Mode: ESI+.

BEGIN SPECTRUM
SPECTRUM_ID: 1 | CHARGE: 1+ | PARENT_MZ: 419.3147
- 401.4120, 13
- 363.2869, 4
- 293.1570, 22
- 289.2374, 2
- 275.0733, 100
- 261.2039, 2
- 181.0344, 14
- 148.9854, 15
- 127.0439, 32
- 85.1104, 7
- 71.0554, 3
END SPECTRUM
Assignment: Ion formula C26H43O4+; adduct and structure open. A better scan would help confirm this. Some main peaks are unassigned, so the spectrum may be mixed. It comes off at 2596 s.

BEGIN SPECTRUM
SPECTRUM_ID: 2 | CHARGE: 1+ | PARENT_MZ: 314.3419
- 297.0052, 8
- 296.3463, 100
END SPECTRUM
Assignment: Best ion formula, uncertain: C20H44NO+. A better scan would help confirm this. It comes off at 2609 s.

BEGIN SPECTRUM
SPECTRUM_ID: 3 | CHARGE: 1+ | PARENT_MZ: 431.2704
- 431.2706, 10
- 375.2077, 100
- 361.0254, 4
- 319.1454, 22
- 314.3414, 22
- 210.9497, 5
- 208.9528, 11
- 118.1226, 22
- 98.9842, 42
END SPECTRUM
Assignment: Precursor loses C4H8 to 375.2077. By mass alone: 118.1226 C6H16NO+. It comes off at 2611 s.

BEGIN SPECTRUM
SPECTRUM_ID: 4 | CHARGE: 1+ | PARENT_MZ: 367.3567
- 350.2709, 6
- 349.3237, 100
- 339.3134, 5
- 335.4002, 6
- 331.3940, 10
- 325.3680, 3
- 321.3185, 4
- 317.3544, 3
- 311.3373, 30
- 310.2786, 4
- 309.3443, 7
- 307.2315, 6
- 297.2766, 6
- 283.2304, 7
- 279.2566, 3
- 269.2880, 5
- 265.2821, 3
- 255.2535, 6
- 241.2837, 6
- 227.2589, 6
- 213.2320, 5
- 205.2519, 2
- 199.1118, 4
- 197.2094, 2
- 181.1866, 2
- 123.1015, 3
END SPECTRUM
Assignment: Ion formula C24H47O2+; adduct and structure open. A better scan would help confirm this. Some main peaks are unassigned, so the spectrum may be mixed. It comes off at 2629 s.

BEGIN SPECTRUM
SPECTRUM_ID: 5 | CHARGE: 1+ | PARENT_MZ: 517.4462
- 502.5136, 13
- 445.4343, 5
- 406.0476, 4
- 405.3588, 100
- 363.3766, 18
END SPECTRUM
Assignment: Ranked ion formulas (unconfirmed): C30H61O6+ (43% of fragment height). It comes off at 2631 s.

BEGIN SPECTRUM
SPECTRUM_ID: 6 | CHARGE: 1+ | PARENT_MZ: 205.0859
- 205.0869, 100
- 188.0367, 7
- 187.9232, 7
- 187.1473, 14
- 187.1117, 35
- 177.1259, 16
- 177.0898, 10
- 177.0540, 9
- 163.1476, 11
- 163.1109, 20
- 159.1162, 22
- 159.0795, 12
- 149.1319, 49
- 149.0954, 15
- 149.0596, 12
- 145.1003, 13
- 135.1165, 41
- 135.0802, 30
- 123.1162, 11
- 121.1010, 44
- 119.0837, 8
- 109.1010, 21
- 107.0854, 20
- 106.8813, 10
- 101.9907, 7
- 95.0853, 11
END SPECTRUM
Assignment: Ion formula C12H13O3+; adduct and structure open. A better scan would help confirm this. It comes off at 2632 s.

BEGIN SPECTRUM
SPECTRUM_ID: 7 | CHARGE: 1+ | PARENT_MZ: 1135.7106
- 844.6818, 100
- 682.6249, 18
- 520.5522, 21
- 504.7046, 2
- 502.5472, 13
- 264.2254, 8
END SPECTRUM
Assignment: Likely formula C57H104N2O21 ([M+H-H2O]+, ion C57H103N2O20+). A better scan would help confirm this. It comes off at 2636 s.
Ranked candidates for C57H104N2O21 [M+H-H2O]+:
  GM3 d18:1/16:0, CCCCCCCCCCCCCC=CC(O)C(COC1OC(CO)C(OC2OC(CO)C(O)C(OC3(C(=O)O)CC(O)C(NC(C)=O)C(C(O)C(O)CO)O3)C2O)C(O)C1O)NC(=O)CCCCCCCCCCCCCCC 21%
  other 79%

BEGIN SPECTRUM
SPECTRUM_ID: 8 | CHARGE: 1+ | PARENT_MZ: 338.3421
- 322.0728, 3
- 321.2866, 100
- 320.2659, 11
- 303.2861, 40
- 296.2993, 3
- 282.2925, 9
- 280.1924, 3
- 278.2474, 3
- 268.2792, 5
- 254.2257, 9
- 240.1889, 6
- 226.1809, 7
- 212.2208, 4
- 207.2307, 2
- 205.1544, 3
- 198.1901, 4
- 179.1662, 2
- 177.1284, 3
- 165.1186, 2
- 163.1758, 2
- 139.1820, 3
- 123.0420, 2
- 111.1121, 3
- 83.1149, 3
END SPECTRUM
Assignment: Best ion formula, uncertain: C22H44NO+. A better scan would help confirm this. It comes off at 2642 s.

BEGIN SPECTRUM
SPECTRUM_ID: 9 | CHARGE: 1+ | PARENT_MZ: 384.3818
- 384.3837, 26 (precursor)
- 366.3727, 100 (C24H48NO+)
- 356.3881, 4
- 354.3727, 3
- 323.3306, 59 (C22H43O+)
- 310.3103, 51 (C20H40NO+)
- 282.3151, 2
- 272.2940, 4 (C17H38NO+)
- 268.2639, 2
- 254.2476, 3
- 240.2321, 4 (C15H30NO+)
- 226.2161, 3
- 212.2007, 4
- 198.1852, 4
- 184.1691, 3
- 170.1534, 3
- 111.1170, 3
- 97.1013, 4 (C7H13+)
- 95.0854, 3
END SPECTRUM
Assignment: Tentatively the lipid NAE 22:0 (C24H49NO2, [M+H]+). It comes off at 2657 s.

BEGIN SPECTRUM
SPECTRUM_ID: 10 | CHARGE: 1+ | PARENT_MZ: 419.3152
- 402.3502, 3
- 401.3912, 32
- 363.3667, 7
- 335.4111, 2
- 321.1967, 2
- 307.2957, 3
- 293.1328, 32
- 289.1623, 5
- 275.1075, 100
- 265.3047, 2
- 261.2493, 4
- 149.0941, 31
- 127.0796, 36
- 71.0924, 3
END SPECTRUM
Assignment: Ion formula C26H43O4+; adduct and structure open. A better scan would help confirm this. Some main peaks are unassigned, so the spectrum may be mixed. It comes off at 2659 s.

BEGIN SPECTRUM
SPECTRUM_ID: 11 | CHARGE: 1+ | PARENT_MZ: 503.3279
- 447.2648, 15 (C26H40O4P+)
- 419.2341, 2
- 391.2027, 100 (C22H32O4P+)
- 364.3260, 5
- 363.3177, 4
- 363.1713, 82 (C20H28O4P+)
- 335.1400, 28 (C18H24O4P+)
- 307.1089, 64 (C16H20O4P+)
- 279.0777, 4
- 265.2717, 4
- 264.2682, 14
- 251.0462, 17 (C12H12O4P+)
END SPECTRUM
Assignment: [M+H]+ of C30H47O4P; a weak lead is bis(2,4-ditert-butylphenyl) ethyl phosphate, CCOP(=O)(Oc1ccc(C(C)(C)C)cc1C(C)(C)C)Oc1ccc(C(C)(C)C)cc1C(C)(C)C or something close to it. Likely class: Organic phosphoric acids and derivatives. It comes off at 2659 s.
Ranked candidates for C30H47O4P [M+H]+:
  bis(2,4-ditert-butylphenyl) ethyl phosphate, CCOP(=O)(Oc1ccc(C(C)(C)C)cc1C(C)(C)C)Oc1ccc(C(C)(C)C)cc1C(C)(C)C 38%
  other 62%

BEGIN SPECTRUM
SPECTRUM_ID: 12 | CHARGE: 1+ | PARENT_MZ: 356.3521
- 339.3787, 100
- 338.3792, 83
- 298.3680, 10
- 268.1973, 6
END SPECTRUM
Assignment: Ion formula C22H46NO2+; adduct and structure open. It comes off at 2662 s.

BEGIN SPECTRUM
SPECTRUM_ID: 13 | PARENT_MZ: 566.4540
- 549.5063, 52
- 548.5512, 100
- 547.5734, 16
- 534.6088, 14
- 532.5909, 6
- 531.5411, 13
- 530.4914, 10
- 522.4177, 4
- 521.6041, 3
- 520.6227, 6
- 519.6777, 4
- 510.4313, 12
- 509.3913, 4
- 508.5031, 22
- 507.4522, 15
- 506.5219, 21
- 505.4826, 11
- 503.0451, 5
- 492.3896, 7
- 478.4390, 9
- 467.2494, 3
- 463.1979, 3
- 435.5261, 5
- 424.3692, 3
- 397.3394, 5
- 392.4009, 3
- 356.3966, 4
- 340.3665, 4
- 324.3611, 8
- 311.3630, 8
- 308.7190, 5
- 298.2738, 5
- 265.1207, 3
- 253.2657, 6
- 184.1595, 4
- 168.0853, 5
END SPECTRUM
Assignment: Ion formula C30H65NO6P+; adduct and structure open. A better scan would help confirm this. It comes off at 2670 s.

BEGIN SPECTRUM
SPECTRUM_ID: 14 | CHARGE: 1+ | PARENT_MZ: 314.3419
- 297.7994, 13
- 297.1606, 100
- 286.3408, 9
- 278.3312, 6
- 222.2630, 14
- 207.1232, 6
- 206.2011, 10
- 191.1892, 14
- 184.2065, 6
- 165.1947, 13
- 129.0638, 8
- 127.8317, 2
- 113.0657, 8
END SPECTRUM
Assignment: Best ion formula, uncertain: C20H44NO+. A better scan would help confirm this. Some main peaks are unassigned, so the spectrum may be mixed. It comes off at 2671 s.

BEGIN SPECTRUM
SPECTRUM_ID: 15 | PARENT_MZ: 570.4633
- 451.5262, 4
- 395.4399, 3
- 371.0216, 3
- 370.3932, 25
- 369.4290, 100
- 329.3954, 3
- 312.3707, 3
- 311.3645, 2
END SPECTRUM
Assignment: Best ion formula, uncertain: C33H62NO6+. The selected precursor is its M+2 isotope peak. It comes off at 2674 s.

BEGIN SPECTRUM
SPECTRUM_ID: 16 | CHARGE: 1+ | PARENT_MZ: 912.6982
- 905.7332, 3
- 895.8512, 10
- 894.8564, 4
- 827.5963, 2
- 511.3958, 4
- 509.2772, 4
- 387.3928, 4
- 359.3222, 4
- 299.3106, 3
- 271.3208, 3
- 255.9130, 5
- 255.2336, 100 (C16H31O2+)
- 228.0991, 2
- 227.2070, 69
END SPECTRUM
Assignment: Likely formula C48H94O14 ([M+NH4]+, ion C48H98NO14+). A better scan would help confirm this. It comes off at 2681 s.
Ranked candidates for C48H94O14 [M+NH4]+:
  CCCCCCCCCCCCCC(=O)OCCOCCOCCOCCOCCOCCOCCOCCOCCOCCOCCOC(=O)CCCCCCCCCCC (in silico) 19%
  other 81%

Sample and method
Organism or sample type: Homo sapiens
MS platform: LTQ Orbitrap Velos
Study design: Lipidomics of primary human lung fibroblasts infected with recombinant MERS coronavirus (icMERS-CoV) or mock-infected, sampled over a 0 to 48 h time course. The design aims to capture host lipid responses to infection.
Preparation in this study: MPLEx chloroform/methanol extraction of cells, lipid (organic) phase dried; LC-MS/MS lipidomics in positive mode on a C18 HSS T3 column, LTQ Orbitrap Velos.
Material: primary lung fibroblasts
Time: 36 h
Method: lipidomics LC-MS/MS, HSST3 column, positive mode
Treatment: mock infection (control)
Dataset: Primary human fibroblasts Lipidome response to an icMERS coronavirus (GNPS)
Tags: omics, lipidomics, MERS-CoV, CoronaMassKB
